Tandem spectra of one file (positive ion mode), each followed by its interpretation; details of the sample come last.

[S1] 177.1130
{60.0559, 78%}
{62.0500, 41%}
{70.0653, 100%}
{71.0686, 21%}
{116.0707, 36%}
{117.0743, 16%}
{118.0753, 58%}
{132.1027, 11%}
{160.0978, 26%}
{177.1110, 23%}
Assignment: Fragments with one fitting formula: 70.0653 C4H8N+. Possible markers: 70.0653 (proline immonium). No confident formula. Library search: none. The spectrum may be mixed. Observed at 564 s. Collision energy 30.

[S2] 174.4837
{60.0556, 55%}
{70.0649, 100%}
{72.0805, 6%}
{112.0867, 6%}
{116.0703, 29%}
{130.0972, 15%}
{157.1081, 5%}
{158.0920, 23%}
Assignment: No confident formula. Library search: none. Observed at 564 s. Collision energy 30.

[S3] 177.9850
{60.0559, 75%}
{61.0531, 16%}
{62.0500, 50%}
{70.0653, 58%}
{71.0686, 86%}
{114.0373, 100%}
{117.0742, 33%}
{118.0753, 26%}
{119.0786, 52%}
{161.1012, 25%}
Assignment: No confident formula. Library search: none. Observed at 564 s. Collision energy 30.

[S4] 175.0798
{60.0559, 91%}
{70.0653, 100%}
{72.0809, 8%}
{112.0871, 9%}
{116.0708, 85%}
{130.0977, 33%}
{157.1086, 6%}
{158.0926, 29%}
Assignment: Ion formula probably C7H12NO4+. What was isolated is the M+1 isotope of that ion. Confidence 0.74. The spectrum may be mixed. Observed at 565 s. Collision energy 30.

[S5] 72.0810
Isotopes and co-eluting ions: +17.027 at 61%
{55.0546, 7%} = C4H7+ (loss of NH3)
{57.0577, 2%}
{72.0809, 100%} = precursor
Assignment: Ion C4H10N+, likely [M+H]+ of C4H9N; structure open. This scan alone may not settle the call. Confidence 0.85. Observed at 565 s. Collision energy 30.
Chance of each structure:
Pyrrolidine, C1CCNC1 as [M+H]+, p=0.38
1-amino-2-methylpropan-2-ol, CC(C)(O)CN as [M+H-H2O]+, p=0.05
none of these, p=0.57

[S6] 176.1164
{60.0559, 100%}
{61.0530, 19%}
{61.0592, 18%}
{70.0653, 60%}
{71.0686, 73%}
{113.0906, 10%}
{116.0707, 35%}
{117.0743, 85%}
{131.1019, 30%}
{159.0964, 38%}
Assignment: Fragments with one fitting formula: 116.0707 C5H10NO2+, 70.0653 C4H8N+. Possible markers: 70.0653 (proline immonium). No confident formula. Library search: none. The spectrum may be mixed. Observed at 566 s. Collision energy 30.

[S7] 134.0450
{74.0239, 100%} = C2H4NO2+ (loss of C2H4O2)
{88.0394, 65%} = C3H6NO2+ (loss of CH2O2)
Assignment: Aspartic acid, NC(CC(=O)O)C(=O)O; C4H7NO4, [M+H]+. No standard was run. Class: Carboxylic acids and derivatives. Confidence 0.93. Observed at 568 s. Collision energy 30.
Chance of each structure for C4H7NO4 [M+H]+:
Aspartic acid, NC(CC(=O)O)C(=O)O, p=0.93
none of these, p=0.07

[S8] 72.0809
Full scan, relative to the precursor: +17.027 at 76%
{55.0546, 9%} = C4H7+ (loss of NH3)
{57.0577, 3%}
{72.0809, 100%} = precursor
Assignment: Composition C4H10N+; not identified further. May be an in-source fragment. Confidence 1.00. Observed at 569 s. Collision energy 30.

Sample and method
Source: Arabidopsis thaliana
Instrument: Thermo Q Exactive HF hybrid Orbitrap
Sample: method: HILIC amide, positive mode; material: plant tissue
Study: Arabidopsis Nit1 knockout metabolomics
Accession: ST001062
